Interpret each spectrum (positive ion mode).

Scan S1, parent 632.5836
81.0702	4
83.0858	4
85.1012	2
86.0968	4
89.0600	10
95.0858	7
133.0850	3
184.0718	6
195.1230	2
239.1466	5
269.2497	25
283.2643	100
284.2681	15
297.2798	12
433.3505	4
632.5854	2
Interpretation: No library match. Formula candidates: C37H78NO6+, score 0.49. tR 362 s.

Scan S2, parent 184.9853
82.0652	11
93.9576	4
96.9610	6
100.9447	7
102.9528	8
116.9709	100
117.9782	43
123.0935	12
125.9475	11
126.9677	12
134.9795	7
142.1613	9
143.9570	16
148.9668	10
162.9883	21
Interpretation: Reads as inorganic or metal-containing ion. A better scan would help confirm this. tR 364 s.

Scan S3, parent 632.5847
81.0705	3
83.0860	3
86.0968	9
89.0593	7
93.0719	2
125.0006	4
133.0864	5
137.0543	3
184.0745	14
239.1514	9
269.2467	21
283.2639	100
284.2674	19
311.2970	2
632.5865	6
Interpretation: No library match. Formula candidates: C37H78NO6+, score 0.29. tR 365 s.

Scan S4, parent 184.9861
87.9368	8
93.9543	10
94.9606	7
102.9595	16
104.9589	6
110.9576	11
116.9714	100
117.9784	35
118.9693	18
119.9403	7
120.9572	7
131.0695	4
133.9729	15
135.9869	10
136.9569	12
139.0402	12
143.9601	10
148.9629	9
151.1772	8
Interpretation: Reads as inorganic or metal-containing ion. A better scan would help confirm this. tR 365 s.

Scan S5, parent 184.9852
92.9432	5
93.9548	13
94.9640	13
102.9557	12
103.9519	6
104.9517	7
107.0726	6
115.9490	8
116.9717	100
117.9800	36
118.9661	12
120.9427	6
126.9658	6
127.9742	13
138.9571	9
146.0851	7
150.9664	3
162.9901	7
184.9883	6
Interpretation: Reads as inorganic or metal-containing ion. tR 366 s.

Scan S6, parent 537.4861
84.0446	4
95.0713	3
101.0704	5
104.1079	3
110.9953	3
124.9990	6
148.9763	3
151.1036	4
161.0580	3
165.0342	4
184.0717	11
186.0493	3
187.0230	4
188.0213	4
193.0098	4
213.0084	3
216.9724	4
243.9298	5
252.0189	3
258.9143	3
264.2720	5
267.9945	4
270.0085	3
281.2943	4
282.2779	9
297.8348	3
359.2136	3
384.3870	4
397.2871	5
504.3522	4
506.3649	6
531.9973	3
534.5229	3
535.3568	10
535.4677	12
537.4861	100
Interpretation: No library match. No formula scored well. tR 367 s.

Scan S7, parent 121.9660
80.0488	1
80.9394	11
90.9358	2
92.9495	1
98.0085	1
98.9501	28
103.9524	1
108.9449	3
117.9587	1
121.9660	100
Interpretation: Reads as inorganic or metal-containing ion. tR 367 s.

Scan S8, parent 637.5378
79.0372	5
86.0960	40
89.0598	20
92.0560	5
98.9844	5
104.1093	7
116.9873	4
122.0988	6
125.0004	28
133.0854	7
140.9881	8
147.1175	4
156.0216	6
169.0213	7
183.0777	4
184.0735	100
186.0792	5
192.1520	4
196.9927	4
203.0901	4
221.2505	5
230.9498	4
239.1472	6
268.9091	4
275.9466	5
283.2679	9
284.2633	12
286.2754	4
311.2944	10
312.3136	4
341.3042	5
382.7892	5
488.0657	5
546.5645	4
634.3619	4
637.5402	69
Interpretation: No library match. No formula scored well. tR 368 s.

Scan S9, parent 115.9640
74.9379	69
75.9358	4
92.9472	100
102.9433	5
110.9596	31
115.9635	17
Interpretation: Reads as inorganic or metal-containing ion. tR 369 s.

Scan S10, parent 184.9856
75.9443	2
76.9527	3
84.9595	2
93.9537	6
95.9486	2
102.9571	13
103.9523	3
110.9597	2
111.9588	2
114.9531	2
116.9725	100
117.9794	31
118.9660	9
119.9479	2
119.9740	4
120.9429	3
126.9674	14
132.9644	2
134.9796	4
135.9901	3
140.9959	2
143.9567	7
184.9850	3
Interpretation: Reads as inorganic or metal-containing ion. tR 369 s.

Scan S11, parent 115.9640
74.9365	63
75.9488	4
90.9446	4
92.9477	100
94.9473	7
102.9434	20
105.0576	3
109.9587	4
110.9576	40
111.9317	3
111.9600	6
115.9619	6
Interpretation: Reads as inorganic or metal-containing ion. tR 370 s.

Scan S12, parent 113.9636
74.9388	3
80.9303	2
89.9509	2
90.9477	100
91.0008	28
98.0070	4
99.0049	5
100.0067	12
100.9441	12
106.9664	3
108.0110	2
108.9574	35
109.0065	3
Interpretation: Likely iron adduct ion: FeC2H4NO+. A better scan would help confirm this. tR 373 s.

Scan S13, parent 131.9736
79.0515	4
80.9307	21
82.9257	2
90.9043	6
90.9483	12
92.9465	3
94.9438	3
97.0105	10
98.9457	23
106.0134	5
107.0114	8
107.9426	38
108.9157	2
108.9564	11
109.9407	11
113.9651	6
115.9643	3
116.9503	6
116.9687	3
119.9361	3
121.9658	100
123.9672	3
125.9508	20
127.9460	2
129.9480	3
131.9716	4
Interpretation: Reads as inorganic or metal-containing ion. A better scan would help confirm this. tR 373 s.

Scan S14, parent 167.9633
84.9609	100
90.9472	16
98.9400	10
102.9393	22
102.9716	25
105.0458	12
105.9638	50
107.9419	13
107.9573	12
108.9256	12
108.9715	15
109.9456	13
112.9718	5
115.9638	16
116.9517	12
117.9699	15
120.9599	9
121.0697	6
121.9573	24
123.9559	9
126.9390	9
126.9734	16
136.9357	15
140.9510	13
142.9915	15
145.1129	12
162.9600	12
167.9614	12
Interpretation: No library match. No formula scored well. Precursor loses HCN to 140.9510, CH2O2 to 121.9573, C2H4O2 to 107.9419. tR 375 s.

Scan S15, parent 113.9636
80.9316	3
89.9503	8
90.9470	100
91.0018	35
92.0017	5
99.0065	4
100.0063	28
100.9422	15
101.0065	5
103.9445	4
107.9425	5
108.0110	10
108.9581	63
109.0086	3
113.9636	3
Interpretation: Reads as inorganic or metal-containing ion. A better scan would help confirm this. tR 376 s.

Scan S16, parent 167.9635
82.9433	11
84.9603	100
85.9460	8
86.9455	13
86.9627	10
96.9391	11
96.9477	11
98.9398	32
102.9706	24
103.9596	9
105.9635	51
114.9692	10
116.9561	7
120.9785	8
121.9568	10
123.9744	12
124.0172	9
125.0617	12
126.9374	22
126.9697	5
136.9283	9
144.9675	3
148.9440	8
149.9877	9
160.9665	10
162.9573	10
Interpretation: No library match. No formula scored well. Precursor loses CO2 to 123.9744, CH2O2 to 121.9568. tR 376 s.

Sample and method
Acquired on: maXis
Preparation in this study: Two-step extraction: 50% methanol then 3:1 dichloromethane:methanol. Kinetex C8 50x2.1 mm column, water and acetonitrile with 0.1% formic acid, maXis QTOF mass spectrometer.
Run type: pooled QC
Dataset: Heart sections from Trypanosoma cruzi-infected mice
